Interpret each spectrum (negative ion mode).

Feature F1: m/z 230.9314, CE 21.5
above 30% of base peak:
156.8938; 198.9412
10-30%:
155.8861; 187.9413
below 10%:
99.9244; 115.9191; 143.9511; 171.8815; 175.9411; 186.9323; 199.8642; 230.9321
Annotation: Likely inorganic or metal-containing ion. RT 2089 s.

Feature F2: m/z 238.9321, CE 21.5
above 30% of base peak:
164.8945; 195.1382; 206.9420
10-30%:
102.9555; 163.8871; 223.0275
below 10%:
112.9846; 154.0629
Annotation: Likely inorganic or metal-containing ion. The spectrum may be mixed. RT 2089 s.

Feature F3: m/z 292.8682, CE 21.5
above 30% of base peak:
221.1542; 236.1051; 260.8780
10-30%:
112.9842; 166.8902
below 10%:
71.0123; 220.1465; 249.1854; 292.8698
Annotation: Likely inorganic or metal-containing ion. A better scan would help confirm this. The spectrum may be mixed. RT 2089 s.

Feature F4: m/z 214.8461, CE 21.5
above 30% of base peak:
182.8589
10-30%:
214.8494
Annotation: Likely inorganic or metal-containing ion. A better scan would help confirm this. The spectrum may be mixed. RT 2090 s.

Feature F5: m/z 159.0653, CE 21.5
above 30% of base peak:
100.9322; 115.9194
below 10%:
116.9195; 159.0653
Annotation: Likely inorganic or metal-containing ion. The spectrum may be mixed. RT 2090 s.

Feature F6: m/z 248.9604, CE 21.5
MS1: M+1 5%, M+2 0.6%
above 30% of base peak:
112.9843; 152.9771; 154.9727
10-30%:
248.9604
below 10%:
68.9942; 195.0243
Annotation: Likely inorganic or metal-containing ion. RT 2090 s.

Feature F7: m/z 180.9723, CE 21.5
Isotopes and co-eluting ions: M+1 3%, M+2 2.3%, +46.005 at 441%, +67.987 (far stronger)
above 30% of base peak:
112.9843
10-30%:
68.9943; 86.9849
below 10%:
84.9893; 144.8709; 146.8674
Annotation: Likely inorganic or metal-containing ion. RT 2090 s.

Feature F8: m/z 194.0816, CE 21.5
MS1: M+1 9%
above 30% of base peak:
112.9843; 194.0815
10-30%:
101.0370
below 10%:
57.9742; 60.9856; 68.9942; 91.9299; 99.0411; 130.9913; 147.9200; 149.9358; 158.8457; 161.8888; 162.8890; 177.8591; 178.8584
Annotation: Likely inorganic or metal-containing ion. A better scan would help confirm this. RT 2090 s.

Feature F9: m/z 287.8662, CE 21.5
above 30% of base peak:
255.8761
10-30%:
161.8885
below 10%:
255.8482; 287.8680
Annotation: Likely inorganic or metal-containing ion. A better scan would help confirm this. RT 2091 s.

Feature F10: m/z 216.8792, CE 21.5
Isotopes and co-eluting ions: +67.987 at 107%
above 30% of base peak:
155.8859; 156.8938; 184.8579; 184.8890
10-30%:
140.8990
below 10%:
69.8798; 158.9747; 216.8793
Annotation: Likely inorganic or metal-containing ion. RT 2091 s.

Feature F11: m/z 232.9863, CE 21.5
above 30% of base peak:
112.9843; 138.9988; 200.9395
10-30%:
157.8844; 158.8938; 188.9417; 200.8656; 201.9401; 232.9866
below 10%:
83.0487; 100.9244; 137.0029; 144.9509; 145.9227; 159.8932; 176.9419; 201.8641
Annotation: Likely inorganic or metal-containing ion. The spectrum may be mixed. RT 2091 s.

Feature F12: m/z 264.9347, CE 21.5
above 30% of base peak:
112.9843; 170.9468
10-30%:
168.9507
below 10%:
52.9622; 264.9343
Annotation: Likely inorganic or metal-containing ion. RT 2091 s.

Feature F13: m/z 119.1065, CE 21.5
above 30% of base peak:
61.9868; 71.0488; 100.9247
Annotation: Likely inorganic or metal-containing ion. A better scan would help confirm this. The spectrum may be mixed. RT 2091 s.

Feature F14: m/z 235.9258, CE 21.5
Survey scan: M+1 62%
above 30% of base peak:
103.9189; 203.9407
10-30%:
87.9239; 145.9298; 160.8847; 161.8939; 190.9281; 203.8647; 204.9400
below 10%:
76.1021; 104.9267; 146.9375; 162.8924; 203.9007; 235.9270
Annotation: Likely inorganic or metal-containing ion. RT 2092 s.

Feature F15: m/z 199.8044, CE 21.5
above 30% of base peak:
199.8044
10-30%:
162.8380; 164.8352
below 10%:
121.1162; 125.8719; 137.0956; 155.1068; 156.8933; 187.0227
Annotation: Likely inorganic or metal-containing ion. A better scan would help confirm this. RT 2092 s.

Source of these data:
Organism or sample type: Solanum lycopersicum
MS platform: Thermo Q Exactive Plus Orbitrap
Run details: treatment: control (no waterlogging); method: C30 reversed phase, negative mode; extract: isopropanol/chloroform/methanol lipid extraction; material: roots; strain: Moneymaker; chromatography: Reversed phase; Thermo Accucore C30 (150 x 2.1mm,2.6um)
Project: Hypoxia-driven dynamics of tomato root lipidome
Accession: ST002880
